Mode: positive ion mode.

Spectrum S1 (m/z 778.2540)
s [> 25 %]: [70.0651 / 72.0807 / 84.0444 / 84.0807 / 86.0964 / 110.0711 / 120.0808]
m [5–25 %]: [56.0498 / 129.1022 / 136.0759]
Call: Ion formula C36H44NO18+; adduct and structure open. A better scan would help confirm this. (p = 0.95). RT = 5.0 min

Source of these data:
Source: Mus musculus
Acquired on: Q Exactive
Study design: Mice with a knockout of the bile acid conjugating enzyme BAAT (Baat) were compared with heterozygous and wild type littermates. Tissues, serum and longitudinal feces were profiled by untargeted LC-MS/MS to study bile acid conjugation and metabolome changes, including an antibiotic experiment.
Extract: 70% methanol
Material: liver
Data set: BAAT knockout mouse metabolome
Tags: Mouse, bile acid, BAAT
Accession: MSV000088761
